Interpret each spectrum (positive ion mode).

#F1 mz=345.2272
79.054, 31% [C6H7+] | 81.070, 15% [C6H9+] | 83.049, 8% [C5H7O+] | 83.086, 100% [C6H11+] | 91.054, 7% [C7H7+] | 93.070, 26% [C7H9+] | 95.049, 4% [C6H7O+] | 95.085, 7% [C7H11+] | 97.101, 48% [C7H13+] | 101.060, 7% [C5H9O2+] | 107.085, 25% [C8H11+] | 109.065, 4% | 111.044, 12% [C6H7O2+] | 111.080, 35% [C7H11O+] | 123.080, 4% [C8H11O+] | 125.096, 48% | 129.055, 4% | 129.091, 20% [C7H13O2+] | 131.049, 4% | 133.101, 4% | 143.107, 9% [C8H15O2+] | 185.117, 4% | 191.070, 6% | 199.133, 6% [C11H19O3+] | 203.127, 4% | 217.143, 41% [C11H21O4+] | 313.106, 13% | 345.229, 22% [precursor]
-> Ion formula probably C18H33O6+. Retention time: 224 s.

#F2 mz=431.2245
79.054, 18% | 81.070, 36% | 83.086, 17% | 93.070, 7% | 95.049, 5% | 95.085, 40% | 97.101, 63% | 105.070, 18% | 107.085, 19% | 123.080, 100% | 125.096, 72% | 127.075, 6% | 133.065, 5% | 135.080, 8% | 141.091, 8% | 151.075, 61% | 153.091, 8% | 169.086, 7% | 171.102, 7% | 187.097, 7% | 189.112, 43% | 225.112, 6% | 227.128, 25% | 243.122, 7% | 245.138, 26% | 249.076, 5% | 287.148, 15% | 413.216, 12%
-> Fragments with one fitting formula: 171.102 C9H15O3+, 169.086 C9H13O3+, 141.091 C8H13O2+, 127.075 C7H11O2+, 123.080 C8H11O+, 107.085 C8H11+, 105.070 C8H9+, 97.101 C7H13+, 95.085 C7H11+, 93.070 C7H9+, 83.086 C6H11+, 81.070 C6H9+, 79.054 C6H7+. Ranked ion formulas (unconfirmed): C19H36NaO9+ 0.19. Retention time: 227 s.

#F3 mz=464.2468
79.054, 3% | 81.070, 3% | 83.085, 8% [C6H11+] | 93.070, 11% [C7H9+] | 97.101, 21% [C7H13+] | 107.086, 8% [C8H11+] | 111.080, 14% [C7H11O+] | 121.065, 9% [C8H9O+] | 123.080, 3% | 125.059, 5% [C7H9O2+] | 125.096, 38% | 135.080, 3% | 139.075, 100% [C8H11O2+] | 153.090, 5% [C9H13O2+] | 167.070, 68% [C9H11O3+] | 171.101, 11% [C9H15O3+] | 185.081, 6% [C9H13O4+] | 189.112, 37% [C9H17O4+] | 227.128, 90% [C12H19O4+] | 241.107, 21% [C12H17O5+] | 245.138, 66% [C12H21O5+] | 259.118, 14% [C12H19O6+] | 299.147, 4% | 411.200, 28% [C21H31O8+ (2 H2O + NH3 lost)] | 429.211, 56% [C21H33O9+ (H2O + NH3 lost)]
-> Ion formula probably C21H38NO10+. Retention time: 227 s.

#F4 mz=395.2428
81.070, 7% [C6H9+] | 93.070, 10% [C7H9+] | 95.049, 11% [C6H7O+] | 95.085, 9% [C7H11+] | 97.065, 8% [C6H9O+] | 99.044, 12% [C5H7O2+] | 105.070, 6% [C8H9+] | 107.086, 9% [C8H11+] | 109.065, 10% [C7H9O+] | 121.102, 7% [C9H13+] | 123.080, 9% [C8H11O+] | 125.060, 6% [C7H9O2+] | 125.096, 15% | 127.111, 7% [C8H15O+] | 133.101, 7% [C10H13+] | 135.080, 8% | 137.096, 9% [C9H13O+] | 145.101, 7% [C11H13+] | 149.096, 9% [C10H13O+] | 151.112, 6% [C10H15O+] | 153.091, 6% [C9H13O2+] | 163.112, 7% [C11H15O+] | 165.091, 7% [C10H13O2+] | 209.116, 9% [C12H17O3+] | 359.221, 6% [C22H31O4+ (2 H2O lost)] | 377.193, 8% | 377.232, 9% [C22H33O5+ (H2O lost)] | 395.241, 100% [precursor]
-> Ion formula probably C22H35O6+. Retention time: 229 s.

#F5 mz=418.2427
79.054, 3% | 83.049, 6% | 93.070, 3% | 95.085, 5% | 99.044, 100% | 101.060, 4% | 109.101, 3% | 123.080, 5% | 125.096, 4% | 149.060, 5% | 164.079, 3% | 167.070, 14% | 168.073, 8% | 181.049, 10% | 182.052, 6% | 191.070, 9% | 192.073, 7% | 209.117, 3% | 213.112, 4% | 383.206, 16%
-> Neutral losses: H2O + NH3 to 383.206. Fragments with one fitting formula: 99.044 C5H7O2+, 83.049 C5H7O+. Ranked ion formulas (unconfirmed): C20H36NO8+ 0.49. Retention time: 230 s.

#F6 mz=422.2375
79.054, 9% [C6H7+] | 81.070, 7% [C6H9+] | 83.086, 43% [C6H11+] | 93.070, 6% [C7H9+] | 97.065, 14% [C6H9O+] | 97.101, 38% [C7H13+] | 107.085, 16% [C8H11+] | 111.080, 22% [C7H11O+] | 125.060, 22% [C7H9O2+] | 125.096, 76% | 135.080, 10% | 137.060, 7% [C8H9O2+] | 139.075, 8% [C8H11O2+] | 143.070, 63% [C7H11O3+] | 153.091, 9% [C9H13O2+] | 157.086, 22% [C8H13O3+] | 161.080, 14% [C7H13O4+] | 171.101, 15% [C9H15O3+] | 175.096, 41% [C8H15O4+] | 189.112, 64% [C9H17O4+] | 199.096, 23% [C10H15O4+] | 213.112, 48% [C11H17O4+] | 217.107, 55% [C10H17O5+] | 227.128, 100% [C12H19O4+] | 231.123, 49% [C11H19O5+] | 245.138, 79% [C12H21O5+] | 369.190, 9% [C19H29O7+ (2 H2O + NH3 lost)] | 387.200, 48% [C19H31O8+ (H2O + NH3 lost)]
-> Ion formula probably C19H36NO9+. Retention time: 231 s.

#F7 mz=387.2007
79.054, 26% [C6H7+] | 81.070, 11% [C6H9+] | 83.086, 100% [C6H11+] | 93.070, 9% [C7H9+] | 97.065, 27% [C6H9O+] | 97.101, 59% [C7H13+] | 107.085, 19% [C8H11+] | 111.080, 43% [C7H11O+] | 125.060, 27% [C7H9O2+] | 125.096, 55% | 135.080, 8% | 137.060, 20% [C8H9O2+] | 139.075, 10% [C8H11O2+] | 143.070, 80% [C7H11O3+] | 157.086, 16% [C8H13O3+] | 161.080, 12% [C7H13O4+] | 167.070, 19% [C9H11O3+] | 175.096, 34% [C8H15O4+] | 189.112, 31% [C9H17O4+] | 191.070, 13% [C11H11O3+] | 199.096, 8% [C10H15O4+] | 213.112, 15% [C11H17O4+] | 227.128, 21% [C12H19O4+] | 277.085, 8% | 305.081, 19% | 337.107, 19% | 351.123, 9% | 387.199, 57% [precursor]
-> Ion C19H31O8+, likely [M+H]+ of C19H30O8; structure open. Retention time: 231 s.

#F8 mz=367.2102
81.070, 12% [C6H9+] | 93.070, 13% [C7H9+] | 95.049, 10% [C6H7O+] | 95.086, 11% [C7H11+] | 97.065, 11% [C6H9O+] | 99.044, 23% [C5H7O2+] | 105.070, 9% [C8H9+] | 107.085, 17% [C8H11+] | 109.065, 9% [C7H9O+] | 109.101, 8% [C8H13+] | 111.080, 8% [C7H11O+] | 119.085, 7% [C9H11+] | 123.080, 19% [C8H11O+] | 125.060, 13% [C7H9O2+] | 125.096, 9% | 131.086, 7% [C10H11+] | 133.101, 10% [C10H13+] | 135.080, 8% | 137.096, 12% [C9H13O+] | 145.101, 8% [C11H13+] | 149.096, 11% [C10H13O+] | 159.117, 7% [C12H15+] | 163.112, 10% [C11H15O+] | 165.091, 13% [C10H13O2+] | 183.101, 9% [C10H15O3+] | 275.200, 12% [C18H27O2+ (C2H4O4 lost)] | 349.200, 16% [C20H29O5+ (H2O lost)] | 367.209, 100% [precursor]
-> Ion formula probably C20H31O6+. Retention time: 231 s.

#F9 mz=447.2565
81.070, 3% [C6H9+] | 93.070, 4% [C7H9+] | 95.049, 3% [C6H7O+] | 95.085, 4% [C7H11+] | 97.101, 2% [C7H13+] | 99.044, 3% [C5H7O2+] | 105.070, 3% [C8H9+] | 107.086, 5% [C8H11+] | 109.065, 4% [C7H9O+] | 111.081, 2% [C7H11O+] | 119.086, 3% [C9H11+] | 121.101, 4% [C9H13+] | 123.081, 5% [C8H11O+] | 125.096, 6% | 131.086, 3% [C10H11+] | 133.101, 2% [C10H13+] | 135.081, 3% | 137.096, 3% [C9H13O+] | 145.101, 2% [C11H13+] | 149.096, 4% [C10H13O+] | 151.075, 3% [C9H11O2+] | 153.091, 3% [C9H13O2+] | 159.117, 3% [C12H15+] | 163.111, 3% [C11H15O+] | 167.107, 3% [C10H15O2+] | 375.235, 14% [C17H36NaO7+ (C3H4O2 lost)] | 389.251, 28% [C18H38NaO7+ (C2H2O2 lost)] | 447.256, 100% [precursor]
-> Ion C20H40NaO9+, likely [M+Na]+ of C20H40O9; structure open. Likely class: Carboxylic acids and derivatives. This scan alone may not settle the call. Retention time: 232 s.
Possible structures for C20H40O9 [M+Na]+ (probability): CCC(C)COCCOCCOCCOCCOCCOCCOCCC(=O)O, p=0.30 | CCCCCCOCCOCCOCCOCCOCCOCCOCC(=O)O, p=0.12 | CCCCCOCCOCCOCCOCCOCCOCCOCCC(=O)O, p=0.06 | none of these, p=0.52

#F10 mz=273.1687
79.054, 11% [C6H7+] | 81.070, 8% [C6H9+] | 83.086, 22% [C6H11+] | 93.070, 9% [C7H9+] | 97.101, 84% [C7H13+] | 107.085, 34% [C8H11+] | 109.101, 6% [C8H13+] | 111.080, 4% | 125.096, 100% | 135.080, 21% | 143.107, 4% [C8H15O2+] | 153.091, 17% [C9H13O2+] | 171.101, 13% [C9H15O3+] | 171.138, 6% [C10H19O2+] | 189.112, 35% [C9H17O4+ (C5H8O lost)] | 217.143, 24% [C11H21O4+ (C3H4O lost)] | 273.169, 30% [precursor]
-> Ion C14H25O5+, likely [M+H]+ of C14H24O5; structure open. Retention time: 234 s.

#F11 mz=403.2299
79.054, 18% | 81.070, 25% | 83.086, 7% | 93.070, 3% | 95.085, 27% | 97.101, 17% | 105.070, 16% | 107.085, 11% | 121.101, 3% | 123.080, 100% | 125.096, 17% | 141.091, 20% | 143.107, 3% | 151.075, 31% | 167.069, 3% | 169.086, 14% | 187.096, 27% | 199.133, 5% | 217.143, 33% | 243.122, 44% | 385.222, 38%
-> Fragments with one fitting formula: 141.091 C8H13O2+, 123.080 C8H11O+, 107.085 C8H11+, 105.070 C8H9+, 97.101 C7H13+, 95.085 C7H11+, 83.086 C6H11+, 81.070 C6H9+, 79.054 C6H7+. Retention time: 235 s.

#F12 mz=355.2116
79.054, 13% [C6H7+] | 81.070, 9% [C6H9+] | 83.086, 86% [C6H11+] | 91.054, 4% [C7H7+] | 93.070, 14% [C7H9+] | 95.085, 8% [C7H11+] | 97.101, 41% [C7H13+] | 107.085, 15% [C8H11+] | 111.080, 49% [C7H11O+] | 121.065, 6% [C8H9O+] | 123.080, 4% [C8H11O+] | 125.096, 54% | 127.112, 6% [C8H15O+] | 129.091, 18% [C7H13O2+] | 135.080, 5% | 139.075, 48% [C8H11O2+] | 143.107, 5% [C8H15O2+] | 149.096, 4% [C10H13O+] | 151.075, 5% [C9H11O2+] | 153.091, 9% [C9H13O2+] | 157.086, 29% [C8H13O3+] | 171.102, 7% [C9H15O3+] | 175.096, 57% [C8H15O4+] | 189.112, 25% [C9H17O4+] | 213.112, 4% [C11H17O4+] | 263.164, 5% [C16H23O3+ (C3H8O3 lost)] | 281.175, 6% [C16H25O4+ (C3H6O2 lost)] | 355.211, 100% [precursor]
-> Ion formula probably C19H31O6+. Retention time: 235 s.

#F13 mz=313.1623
81.070, 7% [C6H9+] | 83.049, 5% [C5H7O+] | 83.086, 5% [C6H11+] | 93.070, 7% [C7H9+] | 95.085, 6% [C7H11+] | 97.065, 4% [C6H9O+] | 97.101, 13% [C7H13+] | 99.044, 3% [C5H7O2+] | 105.070, 3% [C8H9+] | 107.085, 22% [C8H11+] | 109.065, 4% [C7H9O+] | 109.101, 3% [C8H13+] | 111.080, 4% [C7H11O+] | 121.101, 3% [C9H13+] | 123.080, 5% [C8H11O+] | 125.096, 39% | 133.101, 5% [C10H13+] | 143.107, 4% [C8H15O2+] | 149.096, 6% [C10H13O+] | 151.112, 14% [C10H15O+] | 167.106, 4% [C10H15O2+] | 179.107, 4% [C11H15O2+] | 189.112, 6% [C9H17O4+] | 207.138, 5% [C13H19O2+] | 259.170, 6% | 277.180, 5% | 295.190, 4% | 313.162, 100% [precursor]
-> Ion formula probably C14H26NaO6+. Another ion of the same compound would help confirm this. Retention time: 235 s.

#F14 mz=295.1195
81.070, 15% [C6H9+] | 93.070, 15% [C7H9+] | 95.049, 16% [C6H7O+] | 95.085, 18% [C7H11+] | 97.065, 14% [C6H9O+] | 99.044, 15% [C5H7O2+] | 109.065, 16% [C7H9O+] | 121.101, 16% [C9H13+] | 125.060, 24% [C7H9O2+] | 127.112, 15% [C8H15O+] | 151.112, 15% [C10H15O+] | 153.054, 30% [C8H9O3+] | 155.070, 31% [C8H11O3+] | 161.096, 14% [C11H13O+] | 163.112, 14% [C11H15O+] | 165.055, 14% [C9H9O3+] | 167.070, 100% [C9H11O3+] | 179.070, 21% [C10H11O3+] | 181.050, 14% [C9H9O4+] | 183.065, 23% [C9H11O4+] | 190.099, 15% [C12H14O2+•] | 191.106, 16% [C12H15O2+] | 209.117, 53% [C12H17O3+ (C3H2O3 lost)] | 211.060, 24% [C10H11O5+ (C5H8O lost)] | 221.117, 69% [C13H17O3+ (C2H2O3 lost)] | 249.111, 17% [C14H17O4+ (CH2O2 lost)] | 277.179, 17% | 295.117, 64% [precursor]
-> Ion formula probably C15H19O6+. Retention time: 236 s.
Possible structures for C15H18O6 [M+H]+ (probability): Tutin, C=C(C)C1C2OC(=O)C1C1(O)C3OC3C3(CO3)C1(C)C2O, p=0.12 | Corianin, C=C(C)C1C2OC(=O)C1C1(O)C3OC3C3(O)COC2C31C, p=0.04 | none of these, p=0.84

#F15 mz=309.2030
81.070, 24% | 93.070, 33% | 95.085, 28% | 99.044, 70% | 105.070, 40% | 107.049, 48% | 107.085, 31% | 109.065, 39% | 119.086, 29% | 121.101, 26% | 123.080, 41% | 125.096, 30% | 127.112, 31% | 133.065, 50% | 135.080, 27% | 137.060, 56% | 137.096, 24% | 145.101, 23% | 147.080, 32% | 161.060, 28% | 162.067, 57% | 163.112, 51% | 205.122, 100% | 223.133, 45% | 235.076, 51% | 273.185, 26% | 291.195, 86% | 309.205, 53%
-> Fragments with one fitting formula: 127.112 C8H15O+, 109.065 C7H9O+, 107.085 C8H11+, 107.049 C7H7O+, 105.070 C8H9+, 99.044 C5H7O2+, 95.085 C7H11+, 93.070 C7H9+, 81.070 C6H9+. Retention time: 236 s.

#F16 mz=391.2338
83.086, 100% [C6H11+] | 93.070, 28% [C7H9+] | 95.085, 20% [C7H11+] | 97.101, 65% [C7H13+] | 99.044, 23% [C5H7O2+] | 107.085, 41% [C8H11+] | 109.065, 23% [C7H9O+] | 111.080, 53% [C7H11O+] | 121.101, 19% [C9H13+] | 123.080, 18% [C8H11O+] | 125.096, 73% | 129.091, 24% [C7H13O2+] | 135.081, 26% | 149.023, 60% [C8H5O3+] | 157.086, 21% [C8H13O3+] | 161.096, 19% [C11H13O+] | 163.112, 18% [C11H15O+] | 171.101, 19% [C9H15O3+] | 175.096, 48% [C8H15O4+] | 189.112, 46% [C9H17O4+] | 203.127, 21% [C10H19O4+] | 213.111, 22% [C11H17O4+] | 217.142, 20% [C11H21O4+] | 227.127, 29% [C12H19O4+] | 231.122, 18% [C11H19O5+] | 245.137, 52% | 355.212, 35% [C19H31O6+ (2 H2O lost)] | 373.226, 80%
-> Ion formula probably C19H35O8+. Retention time: 236 s.

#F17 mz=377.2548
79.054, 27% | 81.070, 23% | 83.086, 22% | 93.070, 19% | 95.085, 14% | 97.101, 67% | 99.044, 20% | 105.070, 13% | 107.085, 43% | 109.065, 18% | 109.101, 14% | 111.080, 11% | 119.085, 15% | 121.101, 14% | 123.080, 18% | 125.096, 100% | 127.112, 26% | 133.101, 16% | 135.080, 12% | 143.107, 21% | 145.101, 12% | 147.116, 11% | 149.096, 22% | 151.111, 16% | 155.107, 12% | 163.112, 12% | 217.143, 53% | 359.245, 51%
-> Fragments with one fitting formula: 163.112 C11H15O+, 155.107 C9H15O2+, 149.096 C10H13O+, 147.116 C11H15+, 145.101 C11H13+, 143.107 C8H15O2+, 133.101 C10H13+, 127.112 C8H15O+, 123.080 C8H11O+, 121.101 C9H13+, 119.085 C9H11+, 111.080 C7H11O+, 109.101 C8H13+, 109.065 C7H9O+, 107.085 C8H11+, 105.070 C8H9+, 99.044 C5H7O2+, 97.101 C7H13+, 95.085 C7H11+, 93.070 C7H9+, 83.086 C6H11+, 81.070 C6H9+, 79.054 C6H7+. Ranked ion formulas (unconfirmed): C19H37O7+ 0.41. Retention time: 239 s.

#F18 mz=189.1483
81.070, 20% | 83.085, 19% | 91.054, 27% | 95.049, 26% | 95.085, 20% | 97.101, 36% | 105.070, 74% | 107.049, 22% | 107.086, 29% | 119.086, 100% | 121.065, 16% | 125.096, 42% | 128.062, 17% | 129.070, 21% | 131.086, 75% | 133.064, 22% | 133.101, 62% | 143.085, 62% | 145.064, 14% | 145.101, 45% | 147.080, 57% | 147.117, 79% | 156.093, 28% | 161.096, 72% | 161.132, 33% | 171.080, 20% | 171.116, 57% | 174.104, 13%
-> Ion C10H21O3+, likely [M+H]+ of C10H20O3; structure open. Retention time: 239 s.

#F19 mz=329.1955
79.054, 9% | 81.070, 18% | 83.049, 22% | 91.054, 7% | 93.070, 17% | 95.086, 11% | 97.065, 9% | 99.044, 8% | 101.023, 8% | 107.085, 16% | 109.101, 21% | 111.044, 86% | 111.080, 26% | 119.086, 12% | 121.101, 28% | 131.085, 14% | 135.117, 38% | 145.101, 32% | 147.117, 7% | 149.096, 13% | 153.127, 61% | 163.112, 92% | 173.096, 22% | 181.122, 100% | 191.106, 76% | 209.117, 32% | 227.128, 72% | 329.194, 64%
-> Ranked ion formulas (unconfirmed): C17H29O6+ 0.85. Under C17H29O6+: peaks explained: 227.128 C12H19O4+, 209.117 C12H17O3+, 181.122 C11H17O2+, 173.096 C12H13O+, 163.112 C11H15O+, 153.127 C10H17O+, 149.096 C10H13O+, 147.117 C11H15+, 145.101 C11H13+, 135.117 C10H15+, 131.085 C10H11+, 121.101 C9H13+, 119.086 C9H11+, 111.080 C7H11O+, 111.044 C6H7O2+, 109.101 C8H13+, 107.085 C8H11+, 101.023 C4H5O3+, 99.044 C5H7O2+, 97.065 C6H9O+, 95.086 C7H11+, 93.070 C7H9+, 91.054 C7H7+, 83.049 C5H7O+, 81.070 C6H9+, 79.054 C6H7+. Retention time: 240 s.

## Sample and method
Organism listed for the study: Homo sapiens
Mass spectrometer: Q Exactive
This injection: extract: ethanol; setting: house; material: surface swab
Study: Homechem LCMS data
Repository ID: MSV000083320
